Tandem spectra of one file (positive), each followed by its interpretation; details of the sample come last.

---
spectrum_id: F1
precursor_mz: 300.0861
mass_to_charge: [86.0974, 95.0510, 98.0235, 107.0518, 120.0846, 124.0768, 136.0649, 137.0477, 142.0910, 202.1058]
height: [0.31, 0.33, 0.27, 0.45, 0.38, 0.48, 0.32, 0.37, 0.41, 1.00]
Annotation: C9H19NO8P+; most likely C9H18NO8P as [M+H]+. No structure assigned. (p = 0.77). Retention time: 45 s.
Chance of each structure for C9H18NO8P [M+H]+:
- Phosphopantothenic acid, CC(C)(COP(=O)(O)O)C(O)C(=O)NCCC(=O)O (47%)
- other (53%)
Peaks:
- m/z 86.0974 C5H12N+
- m/z 95.0510 C6H7O+
- m/z 98.0235 C4H4NO2+
- m/z 107.0518 C7H7O+
- m/z 124.0768 C7H10NO+

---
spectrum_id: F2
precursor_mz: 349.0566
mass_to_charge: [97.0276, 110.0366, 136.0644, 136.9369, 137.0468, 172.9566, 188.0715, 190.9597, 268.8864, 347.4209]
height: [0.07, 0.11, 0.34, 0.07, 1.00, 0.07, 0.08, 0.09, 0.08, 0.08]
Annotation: C10H14N4O8P+; most likely C10H13N4O8P as [M+H]+. No structure assigned. (p = 0.80). Retention time: 63 s.
Chance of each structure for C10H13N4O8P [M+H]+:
- inosine 3'-monophosphate, O=P(O)(O)OC1C(CO)OC(n2cnc3c(O)ncnc32)C1O (30%)
- Inosine-5'-monophosphate, O=c1nc[nH]c2c1ncn2C1OC(COP(=O)(O)O)C(O)C1O (22%)
- O=C1N=CN=C2C1N=CN2C1OC(COP(=O)(O)O)C(O)C1O (4%)
- Inosine 2'-phosphate, O=c1nc[nH]c2c1ncn2C1OC(CO)C(O)C1OP(=O)(O)O (3%)
- other (41%)

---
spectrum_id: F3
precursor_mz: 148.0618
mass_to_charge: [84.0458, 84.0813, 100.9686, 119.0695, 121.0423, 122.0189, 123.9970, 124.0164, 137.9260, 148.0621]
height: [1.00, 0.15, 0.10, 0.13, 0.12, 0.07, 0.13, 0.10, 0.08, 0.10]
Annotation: [M+H]+ of C5H9NO4; best candidate, uncertain: glutamic acid, NC(CCC(=O)O)C(=O)O. This scan alone may not settle the call. (p = 0.68). Retention time: 80 s.
Chance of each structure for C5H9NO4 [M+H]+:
- glutamic acid, NC(CCC(=O)O)C(=O)O (68%)
- 4-amino-4-(dioxiran-3-yl)butanoic acid, NC(CCC(=O)O)C1OO1 (3%)
- other (29%)
Peaks:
- m/z 84.0458 C4H6NO+
- m/z 148.0621 C5H10NO4+ (precursor)

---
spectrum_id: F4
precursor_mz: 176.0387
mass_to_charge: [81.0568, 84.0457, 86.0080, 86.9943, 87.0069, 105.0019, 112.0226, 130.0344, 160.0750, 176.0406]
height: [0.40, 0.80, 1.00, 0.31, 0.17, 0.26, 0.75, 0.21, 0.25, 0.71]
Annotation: Mass differences fit CH2O2 to 130.0344, CH2O2 + H2O to 112.0226. Formula candidates: C6H10NO3S+ 0.81. If right, neutral C6H9NO3S, [M+H]+. Assuming C6H10NO3S+: peaks explained: 130.0344 C5H8NOS+, 112.0226 C5H6NS+, 105.0019 C3H5O2S+, 87.0069 C3H3O3+, 86.0080 C3H4NS+, 84.0457 C4H6NO+. Retention time: 42 s.

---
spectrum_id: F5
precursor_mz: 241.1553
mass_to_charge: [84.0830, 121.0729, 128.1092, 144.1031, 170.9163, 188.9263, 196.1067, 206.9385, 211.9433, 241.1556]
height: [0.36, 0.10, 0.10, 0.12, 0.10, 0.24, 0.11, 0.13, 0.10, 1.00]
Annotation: Best ion formula, uncertain: C12H21N2O3+. This scan alone may not settle the call. Retention time: 59 s.

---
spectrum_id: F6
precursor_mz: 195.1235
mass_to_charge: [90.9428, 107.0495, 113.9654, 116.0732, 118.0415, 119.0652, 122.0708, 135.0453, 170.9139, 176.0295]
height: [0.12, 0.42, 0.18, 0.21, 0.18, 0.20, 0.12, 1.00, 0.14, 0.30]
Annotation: Best ion formula, uncertain: C9H15N4O+. Possibly formed in the source. (p = 0.53). Retention time: 109 s.
Peaks:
- m/z 107.0495 C7H7O+
- m/z 118.0415 C6H4N3+
- m/z 122.0708 C6H8N3+

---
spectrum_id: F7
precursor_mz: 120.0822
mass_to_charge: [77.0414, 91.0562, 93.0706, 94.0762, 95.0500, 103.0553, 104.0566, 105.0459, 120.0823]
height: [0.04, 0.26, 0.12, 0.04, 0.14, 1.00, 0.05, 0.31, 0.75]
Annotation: Composition C8H10N+; not identified further. This scan alone may not settle the call. (p = 0.96). Retention time: 48 s.
Peaks:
- m/z 91.0562 C7H7+
- m/z 93.0706 C7H9+
- m/z 103.0553 C8H7+
- m/z 120.0823 C8H10N+ (precursor)

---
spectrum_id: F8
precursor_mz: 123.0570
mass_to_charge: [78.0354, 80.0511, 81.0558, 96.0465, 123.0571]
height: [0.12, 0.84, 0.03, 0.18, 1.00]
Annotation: Mass differences fit HCN to 96.0465, HNCO to 80.0511, CH3NO to 78.0354. Low-mass fragments fit 80.0511 C5H6N+, 78.0354 C5H4N+. Retention time: 124 s.

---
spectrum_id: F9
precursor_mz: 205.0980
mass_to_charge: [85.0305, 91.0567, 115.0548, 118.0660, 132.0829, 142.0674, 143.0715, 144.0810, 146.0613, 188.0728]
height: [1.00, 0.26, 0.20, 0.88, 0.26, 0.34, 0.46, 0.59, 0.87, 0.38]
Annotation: [M+H]+ of C11H12N2O2; best candidate, uncertain: Tryptophan, NC(Cc1c[nH]c2ccccc12)C(=O)O. (p = 0.68). Retention time: 42 s.
Chance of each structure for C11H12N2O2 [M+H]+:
- Tryptophan, NC(Cc1c[nH]c2ccccc12)C(=O)O (68%)
- other (32%)
Peaks:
- m/z 85.0305 C4H5O2+
- m/z 91.0567 C7H7+
- m/z 115.0548 C9H7+
- m/z 118.0660 C8H8N+
- m/z 132.0829 C9H10N+
- m/z 142.0674 C10H8N+
- m/z 144.0810 C10H10N+
- m/z 146.0613 C9H8NO+
- m/z 188.0728 C11H10NO2+

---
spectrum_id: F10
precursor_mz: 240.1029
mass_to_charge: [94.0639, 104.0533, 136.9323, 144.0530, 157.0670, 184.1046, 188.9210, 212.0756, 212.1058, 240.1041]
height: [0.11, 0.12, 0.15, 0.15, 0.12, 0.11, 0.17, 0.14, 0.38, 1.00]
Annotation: Best ion formula, uncertain: C15H14NO2+. This scan alone may not settle the call. Retention time: 74 s.

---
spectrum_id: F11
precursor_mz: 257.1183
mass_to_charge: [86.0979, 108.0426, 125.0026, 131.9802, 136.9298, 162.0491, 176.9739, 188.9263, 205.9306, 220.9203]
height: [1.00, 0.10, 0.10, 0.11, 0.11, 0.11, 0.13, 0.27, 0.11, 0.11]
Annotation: Low-mass fragments fit 86.0979 C5H12N+. Retention time: 38 s.

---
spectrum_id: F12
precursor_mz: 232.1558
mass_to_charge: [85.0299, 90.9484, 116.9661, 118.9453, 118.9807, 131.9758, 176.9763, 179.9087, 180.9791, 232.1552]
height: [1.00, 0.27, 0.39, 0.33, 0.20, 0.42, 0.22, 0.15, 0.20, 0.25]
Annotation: Composition C11H22NO4+; not identified further. This scan alone may not settle the call. Some main peaks are unassigned, so the spectrum may be mixed. Retention time: 71 s.

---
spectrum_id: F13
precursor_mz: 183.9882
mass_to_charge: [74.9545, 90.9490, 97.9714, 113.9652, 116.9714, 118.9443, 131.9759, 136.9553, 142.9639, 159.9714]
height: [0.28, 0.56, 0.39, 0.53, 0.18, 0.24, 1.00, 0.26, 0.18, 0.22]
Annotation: Likely inorganic or metal-containing ion. (p = 0.80). Retention time: 97 s.

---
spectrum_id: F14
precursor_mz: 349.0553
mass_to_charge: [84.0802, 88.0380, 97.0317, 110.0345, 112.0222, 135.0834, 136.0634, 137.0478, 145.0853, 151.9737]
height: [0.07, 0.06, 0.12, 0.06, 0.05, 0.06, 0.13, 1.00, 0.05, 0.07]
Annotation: [M+H]+ of C10H13N4O8P; best candidate, uncertain: Inosine-5'-monophosphate, O=c1nc[nH]c2c1ncn2C1OC(COP(=O)(O)O)C(O)C1O. (p = 0.64). Retention time: 124 s.
Chance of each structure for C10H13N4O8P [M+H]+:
- Inosine-5'-monophosphate, O=c1nc[nH]c2c1ncn2C1OC(COP(=O)(O)O)C(O)C1O (64%)
- other (36%)
Peaks:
- m/z 84.0802 C5H10N+
- m/z 110.0345 C4H4N3O+

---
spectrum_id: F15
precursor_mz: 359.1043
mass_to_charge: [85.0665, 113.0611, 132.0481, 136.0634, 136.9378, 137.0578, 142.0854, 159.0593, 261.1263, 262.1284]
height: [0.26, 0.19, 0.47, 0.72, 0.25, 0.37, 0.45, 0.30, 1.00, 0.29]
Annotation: C11H24N2O7PS+; most likely C11H23N2O7PS as [M+H]+. No structure assigned. (p = 0.89). Retention time: 116 s.
Chance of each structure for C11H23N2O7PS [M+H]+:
- Phosphopantetheine, CC(C)(COP(=O)(O)O)C(O)C(=O)NCCC(=O)NCCS (47%)
- 4'-Phosphopantetheine, CC(C)(COO[PH](=O)O)C(O)C(=O)NCCC(=O)NCCS (7%)
- CC(C)(CO)C(OP(=O)(O)O)C(=O)NCCC(=O)NCCS (4%)
- other (42%)
Peaks:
- m/z 85.0665 C5H9O+
- m/z 113.0611 C6H9O2+
- m/z 132.0481 C5H10NOS+
- m/z 136.0634 C4H10NO4+

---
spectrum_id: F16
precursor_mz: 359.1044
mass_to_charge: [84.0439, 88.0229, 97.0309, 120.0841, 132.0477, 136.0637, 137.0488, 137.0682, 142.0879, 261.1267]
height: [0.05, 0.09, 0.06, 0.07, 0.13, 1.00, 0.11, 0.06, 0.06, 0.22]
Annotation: C11H24N2O7PS+; most likely C11H23N2O7PS as [M+H]+. No structure assigned. This scan alone may not settle the call. (p = 0.83). Retention time: 48 s.
Chance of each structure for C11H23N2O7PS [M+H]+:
- Phosphopantetheine, CC(C)(COP(=O)(O)O)C(O)C(=O)NCCC(=O)NCCS (37%)
- CC(C)(CO)C(OP(=O)(O)O)C(=O)NCCC(=O)NCCS (8%)
- 4'-Phosphopantetheine, CC(C)(COO[PH](=O)O)C(O)C(=O)NCCC(=O)NCCS (4%)
- other (51%)
Peaks:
- m/z 84.0439 C4H6NO+
- m/z 88.0229 C3H6NS+
- m/z 97.0309 C5H5O2+
- m/z 120.0841 C5H14NS+
- m/z 132.0477 C5H10NOS+
- m/z 142.0879 C7H12NO2+
- m/z 261.1267 C11H21N2O3S+

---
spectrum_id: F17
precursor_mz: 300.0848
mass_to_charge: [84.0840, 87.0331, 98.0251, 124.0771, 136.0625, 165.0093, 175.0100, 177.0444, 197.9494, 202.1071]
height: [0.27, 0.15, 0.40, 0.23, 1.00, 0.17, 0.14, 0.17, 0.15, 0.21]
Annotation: Best ion formula, uncertain: C9H19NO8P+. This scan alone may not settle the call. Retention time: 78 s.

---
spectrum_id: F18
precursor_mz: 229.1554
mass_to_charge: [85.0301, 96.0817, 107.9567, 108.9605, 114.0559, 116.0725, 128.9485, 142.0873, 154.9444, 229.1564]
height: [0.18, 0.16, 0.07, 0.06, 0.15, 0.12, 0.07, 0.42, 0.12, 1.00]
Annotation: C11H21N2O3+; most likely C11H20N2O3 as [M+H]+. No structure assigned. This scan alone may not settle the call. (p = 0.74). Retention time: 57 s.
Peaks:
- m/z 85.0301 C4H5O2+
- m/z 96.0817 C6H10N+
- m/z 114.0559 C5H8NO2+
- m/z 116.0725 C5H10NO2+
- m/z 142.0873 C7H12NO2+
- m/z 229.1564 C11H21N2O3+ (precursor)

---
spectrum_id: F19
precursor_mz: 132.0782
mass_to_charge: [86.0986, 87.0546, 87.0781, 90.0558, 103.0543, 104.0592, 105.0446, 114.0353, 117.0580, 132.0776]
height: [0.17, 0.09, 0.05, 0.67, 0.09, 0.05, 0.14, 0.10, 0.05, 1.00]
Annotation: [M+H]+ of C4H9N3O2, probably Creatine, CN(CC(=O)O)C(=N)N. (p = 0.82). Retention time: 59 s.
Chance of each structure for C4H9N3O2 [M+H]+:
- Creatine, CN(CC(=O)O)C(=N)N (82%)
- 2-carbamimidamidopropanoic acid, CC(NC(=N)N)C(=O)O (3%)
- other (15%)
Peaks:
- m/z 87.0546 C3H7N2O+
- m/z 90.0558 C3H8NO2+
- m/z 132.0776 C4H10N3O2+ (precursor)

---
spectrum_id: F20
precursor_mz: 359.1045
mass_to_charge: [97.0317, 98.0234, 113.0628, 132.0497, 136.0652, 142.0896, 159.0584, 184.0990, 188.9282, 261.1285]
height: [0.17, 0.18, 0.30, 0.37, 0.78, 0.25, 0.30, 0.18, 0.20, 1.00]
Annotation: C11H24N2O7PS+; most likely C11H23N2O7PS as [M+H]+. No structure assigned. (p = 0.89). Retention time: 79 s.
Chance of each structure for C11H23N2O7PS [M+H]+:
- Phosphopantetheine, CC(C)(COP(=O)(O)O)C(O)C(=O)NCCC(=O)NCCS (47%)
- 4'-Phosphopantetheine, CC(C)(COO[PH](=O)O)C(O)C(=O)NCCC(=O)NCCS (6%)
- CC(C)(CO)C(OP(=O)(O)O)C(=O)NCCC(=O)NCCS (6%)
- other (41%)
Peaks:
- m/z 98.0234 C4H4NO2+
- m/z 132.0497 C5H10NOS+
- m/z 184.0990 C9H14NO3+
- m/z 188.9282 CH2O7PS+
- m/z 261.1285 C11H21N2O3S+

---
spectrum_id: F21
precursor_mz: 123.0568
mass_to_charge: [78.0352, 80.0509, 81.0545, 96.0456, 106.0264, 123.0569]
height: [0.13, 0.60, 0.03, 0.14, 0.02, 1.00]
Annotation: Mass differences fit HCN to 96.0456, HNCO to 80.0509, CH3NO to 78.0352. Low-mass fragments fit 80.0509 C5H6N+, 78.0352 C5H4N+. Retention time: 94 s.

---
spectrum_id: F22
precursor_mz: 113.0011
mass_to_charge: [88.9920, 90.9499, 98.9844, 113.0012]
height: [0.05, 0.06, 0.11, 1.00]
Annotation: CH6O4P+; most likely CH5O4P as [M+H]+. No structure assigned. This scan alone may not settle the call. (p = 0.84). Retention time: 47 s.
Chance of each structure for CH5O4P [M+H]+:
- Methyl dihydrogen phosphate, COP(=O)(O)O (38%)
- (Hydroxymethyl)phosphonic acid, O=P(O)(O)CO (13%)
- other (49%)
Peaks:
- m/z 98.9844 H4O4P+
- m/z 113.0012 CH6O4P+ (precursor)

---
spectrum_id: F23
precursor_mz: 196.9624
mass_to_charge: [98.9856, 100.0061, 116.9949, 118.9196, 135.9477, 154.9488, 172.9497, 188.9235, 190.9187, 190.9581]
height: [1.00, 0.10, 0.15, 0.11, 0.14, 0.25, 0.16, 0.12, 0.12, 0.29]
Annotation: Likely inorganic or metal-containing ion. (p = 0.80). Retention time: 55 s.

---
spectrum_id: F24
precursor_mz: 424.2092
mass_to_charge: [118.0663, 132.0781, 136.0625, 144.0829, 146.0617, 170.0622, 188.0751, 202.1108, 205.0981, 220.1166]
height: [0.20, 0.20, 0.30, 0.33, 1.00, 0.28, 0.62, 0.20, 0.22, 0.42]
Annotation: Low-mass fragments fit 144.0829 C10H10N+. Retention time: 108 s.

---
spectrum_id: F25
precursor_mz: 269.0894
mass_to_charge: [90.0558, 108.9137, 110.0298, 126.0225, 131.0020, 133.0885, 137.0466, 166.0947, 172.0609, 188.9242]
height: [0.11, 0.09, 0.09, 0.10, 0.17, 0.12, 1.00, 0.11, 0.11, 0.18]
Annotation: C10H13N4O5+; most likely C10H12N4O5 as [M+H]+. No structure assigned. This scan alone may not settle the call. (p = 0.89). Retention time: 69 s.
Chance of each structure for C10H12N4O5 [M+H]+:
- Allopurinol riboside, OCC1OC(n2ncc3c(O)ncnc32)C(O)C1O (32%)
- Inosine, O=c1nc[nH]c2c1ncn2C1OC(CO)C(O)C1O (5%)
- other (63%)
Peaks:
- m/z 90.0558 C3H8NO2+
- m/z 137.0466 C5H5N4O+

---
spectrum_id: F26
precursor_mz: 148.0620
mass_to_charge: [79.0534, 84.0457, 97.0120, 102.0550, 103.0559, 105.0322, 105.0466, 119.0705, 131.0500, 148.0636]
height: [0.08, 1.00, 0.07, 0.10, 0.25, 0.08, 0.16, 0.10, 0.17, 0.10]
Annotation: [M+H]+ of C5H9NO4, probably glutamic acid, NC(CCC(=O)O)C(=O)O. Class: Carboxylic acids and derivatives. This scan alone may not settle the call. (p = 0.80). Retention time: 60 s.
Chance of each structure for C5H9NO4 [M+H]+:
- glutamic acid, NC(CCC(=O)O)C(=O)O (80%)
- other (20%)
Peaks:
- m/z 84.0457 C4H6NO+
- m/z 102.0550 C4H8NO2+
- m/z 148.0636 C5H10NO4+ (precursor)

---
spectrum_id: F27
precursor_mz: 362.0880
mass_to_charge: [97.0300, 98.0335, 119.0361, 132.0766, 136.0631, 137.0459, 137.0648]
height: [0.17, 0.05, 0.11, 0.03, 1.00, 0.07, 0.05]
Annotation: C11H17N5O7P+; most likely C11H16N5O7P as [M+H]+. No structure assigned. (p = 0.86). Retention time: 34 s.
Chance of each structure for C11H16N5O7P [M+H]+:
- COP(=O)(O)OCC1OC(n2cnc3c(N)ncnc32)C(O)C1O (30%)
- other (70%)
Peaks:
- m/z 97.0300 C5H5O2+

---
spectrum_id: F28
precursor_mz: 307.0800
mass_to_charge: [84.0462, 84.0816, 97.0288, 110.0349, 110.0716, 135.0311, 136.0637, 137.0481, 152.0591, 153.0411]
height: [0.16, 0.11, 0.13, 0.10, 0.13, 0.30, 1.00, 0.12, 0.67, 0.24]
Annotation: Low-mass fragments fit 84.0816 C5H10N+, 84.0462 C4H6NO+. Retention time: 128 s.

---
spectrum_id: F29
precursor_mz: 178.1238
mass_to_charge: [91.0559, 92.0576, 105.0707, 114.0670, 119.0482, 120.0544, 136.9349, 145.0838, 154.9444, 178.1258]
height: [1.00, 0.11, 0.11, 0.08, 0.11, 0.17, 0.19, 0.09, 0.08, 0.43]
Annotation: Composition C11H16NO+; not identified further. This scan alone may not settle the call. (p = 0.97). Retention time: 128 s.
Chance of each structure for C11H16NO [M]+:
- (2-formylphenyl)methyl-trimethylazanium, C[N+](C)(C)Cc1ccccc1C=O (34%)
- (4-formylphenyl)methyl-trimethylazanium, C[N+](C)(C)Cc1ccc(C=O)cc1 (22%)
- trimethyl-(2-oxo-1-phenylethyl)azanium, C[N+](C)(C)C(C=O)c1ccccc1 (5%)
- trimethyl(phenacyl)azanium, C[N+](C)(C)CC(=O)c1ccccc1 (4%)
- other (35%)
Peaks:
- m/z 91.0559 C7H7+
- m/z 105.0707 C8H9+
- m/z 178.1258 C11H16NO+ (precursor)

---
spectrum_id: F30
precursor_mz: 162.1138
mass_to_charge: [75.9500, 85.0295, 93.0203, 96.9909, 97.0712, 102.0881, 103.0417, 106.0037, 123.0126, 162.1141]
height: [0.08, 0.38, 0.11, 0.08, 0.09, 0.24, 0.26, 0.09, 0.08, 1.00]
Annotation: Composition C7H16NO3+; not identified further. Retention time: 51 s.

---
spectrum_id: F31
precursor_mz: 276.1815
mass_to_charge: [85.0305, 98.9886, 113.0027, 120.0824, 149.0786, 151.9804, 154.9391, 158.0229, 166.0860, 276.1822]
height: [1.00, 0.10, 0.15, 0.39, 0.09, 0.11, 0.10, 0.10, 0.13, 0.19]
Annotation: C13H26NO5+; most likely C13H25NO5 as [M+H]+. No structure assigned. This scan alone may not settle the call. (p = 0.74). Retention time: 52 s.
Peaks:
- m/z 85.0305 C4H5O2+
- m/z 120.0824 C8H10N+
- m/z 276.1822 C13H26NO5+ (precursor)

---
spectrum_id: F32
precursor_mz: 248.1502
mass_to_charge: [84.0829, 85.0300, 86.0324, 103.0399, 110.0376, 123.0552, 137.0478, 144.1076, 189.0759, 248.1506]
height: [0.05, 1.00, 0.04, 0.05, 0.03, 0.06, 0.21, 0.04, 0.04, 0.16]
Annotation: Best ion formula, uncertain: C11H22NO5+. (p = 0.89). Retention time: 30 s.
Peaks:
- m/z 84.0829 C5H10N+
- m/z 85.0300 C4H5O2+
- m/z 103.0399 C4H7O3+
- m/z 189.0759 C8H13O5+
- m/z 248.1506 C11H22NO5+ (precursor)

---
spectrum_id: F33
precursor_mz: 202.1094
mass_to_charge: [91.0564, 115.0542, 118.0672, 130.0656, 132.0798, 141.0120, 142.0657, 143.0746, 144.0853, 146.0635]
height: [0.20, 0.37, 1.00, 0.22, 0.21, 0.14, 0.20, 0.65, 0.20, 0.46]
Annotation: Best ion formula, uncertain: C9H16NO4+. This scan alone may not settle the call. Retention time: 102 s.

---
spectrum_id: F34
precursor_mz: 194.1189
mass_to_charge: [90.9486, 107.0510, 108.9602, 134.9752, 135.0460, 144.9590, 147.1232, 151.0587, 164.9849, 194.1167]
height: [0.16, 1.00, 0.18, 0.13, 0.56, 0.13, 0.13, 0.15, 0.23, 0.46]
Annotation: Best ion formula, uncertain: C11H16NO2+. (p = 0.88). Retention time: 128 s.
Peaks:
- m/z 107.0510 C7H7O+
- m/z 135.0460 C8H7O2+

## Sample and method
Sample origin: Mus musculus
Mass spectrometer: maXis
Run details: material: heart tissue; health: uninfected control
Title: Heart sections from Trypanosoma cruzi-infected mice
